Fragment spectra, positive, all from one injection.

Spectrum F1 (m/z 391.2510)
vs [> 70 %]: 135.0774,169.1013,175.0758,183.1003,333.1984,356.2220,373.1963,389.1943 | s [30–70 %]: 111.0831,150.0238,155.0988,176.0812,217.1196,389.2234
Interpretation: Tentative composition C20H39O5S+. The call may need more than this one scan. RT = 248 s

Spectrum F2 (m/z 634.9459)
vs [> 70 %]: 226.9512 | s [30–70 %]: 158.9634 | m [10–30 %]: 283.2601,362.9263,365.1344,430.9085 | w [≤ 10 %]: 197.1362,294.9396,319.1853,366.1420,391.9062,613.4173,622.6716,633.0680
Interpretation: Likely inorganic or metal-containing ion. (p = 0.65). RT = 566 s

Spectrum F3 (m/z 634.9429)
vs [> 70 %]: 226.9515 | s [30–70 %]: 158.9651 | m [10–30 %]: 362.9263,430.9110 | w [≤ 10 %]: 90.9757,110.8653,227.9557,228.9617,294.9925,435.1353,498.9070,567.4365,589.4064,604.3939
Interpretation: Likely inorganic or metal-containing ion. (p = 0.65). RT = 574 s

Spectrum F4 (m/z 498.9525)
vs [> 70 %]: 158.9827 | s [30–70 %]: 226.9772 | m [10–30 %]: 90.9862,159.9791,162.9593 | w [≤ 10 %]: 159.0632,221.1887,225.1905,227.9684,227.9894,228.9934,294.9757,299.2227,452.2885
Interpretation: Likely inorganic or metal-containing ion. (p = 0.65). RT = 575 s

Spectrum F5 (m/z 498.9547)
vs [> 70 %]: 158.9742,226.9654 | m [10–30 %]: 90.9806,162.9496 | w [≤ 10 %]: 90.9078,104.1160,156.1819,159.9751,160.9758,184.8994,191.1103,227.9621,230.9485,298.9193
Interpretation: Likely inorganic or metal-containing ion. (p = 0.65). RT = 577 s

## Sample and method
Source given for the study: LapTop
MS platform: maXis
Study design: 47 runs from 96-well plate positions, measured on a maXis instrument.
Dataset: LapTop v2
